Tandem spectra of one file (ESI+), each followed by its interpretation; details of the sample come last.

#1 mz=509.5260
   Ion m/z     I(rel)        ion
   93.0696         24    C7H9+
   95.0853         63   C7H11+
   97.0646         27   C6H9O+
   97.1010         84   C7H13+
  101.0595         28  C5H9O2+
  103.0751        100 C5H11O2+
  107.0852         30   C8H11+
  109.1009         51   C8H13+
  111.0802         32  C7H11O+
  111.1165         33   C8H15+
  115.0750         22 C6H11O2+
  117.0907         46 C6H13O2+
  121.1008         60   C9H13+
  123.1164         26   C9H15+
  125.0957         47  C8H13O+
  131.1064         20 C7H15O2+
  135.1164         70  C10H15+
  139.1112         59  C9H15O+
  149.1320         65  C11H17+
  153.1268         52 C10H17O+
  163.1476         42  C12H19+
  167.1423         35 C11H19O+
  173.1530         19 C10H21O2+
  177.1631         33  C13H21+
  181.1577         22 C12H21O+
  187.1687         24 C11H23O2+
  191.1787         22  C14H23+
  201.1844         29 C12H25O2+
  215.1999         28 C13H27O2+
  229.2153         30 C14H29O2+
  243.2311         25 C15H31O2+
  257.2462         28 C16H33O2+
  271.2617         24 C17H35O2+
  285.2775         19 C18H37O2+
  327.3250         19 C21H43O2+
  509.5273         94 precursor
Annotation?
[M+H]+ of C34H68O2; a weak lead is Methyl Tritriacontanoate, CCCCCCCCCCCCCCCCCCCCCCCCCCCCCCCCC(=O)OC or something close to it. Class: Fatty Acyls. Estimated probability 0.51. RT 68.9 min.
Candidates for C34H68O2 [M+H]+, with the chance of each: Methyl Tritriacontanoate, CCCCCCCCCCCCCCCCCCCCCCCCCCCCCCCCC(=O)OC (0.14) | decyl tetracosanoate, CCCCCCCCCCCCCCCCCCCCCCCC(=O)OCCCCCCCCCC (0.08) | octyl hexacosanoate, CCCCCCCCCCCCCCCCCCCCCCCCCC(=O)OCCCCCCCC (0.06) | other (0.72)

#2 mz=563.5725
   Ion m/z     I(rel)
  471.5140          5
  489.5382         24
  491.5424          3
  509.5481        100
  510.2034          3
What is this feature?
Best ion formula, uncertain: C38H75O2+. This ion alone may not settle the call. RT 68.9 min.

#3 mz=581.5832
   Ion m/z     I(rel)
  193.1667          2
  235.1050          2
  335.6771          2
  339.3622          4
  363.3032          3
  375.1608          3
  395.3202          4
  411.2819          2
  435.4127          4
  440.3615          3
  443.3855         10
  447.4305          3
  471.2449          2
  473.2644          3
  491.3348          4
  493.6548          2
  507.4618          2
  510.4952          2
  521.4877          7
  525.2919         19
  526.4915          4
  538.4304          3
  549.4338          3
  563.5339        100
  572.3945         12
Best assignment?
Best ion formula, uncertain: C38H77O3+. A better scan would help confirm this. Much of the strong signal is not assigned to this ion. RT 68.9 min.

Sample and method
Species: Mus musculus
Mass spectrometer: LTQ Orbitrap Velos
Sample metadata: material: brain cortex; extract: MPLEx chloroform/methanol, lipid phase; treatment: wild-type West Nile virus; time: 6 days; method: LC-MS/MS lipidomics, positive mode, C18 150 mm; strain: C57BL/6J
Data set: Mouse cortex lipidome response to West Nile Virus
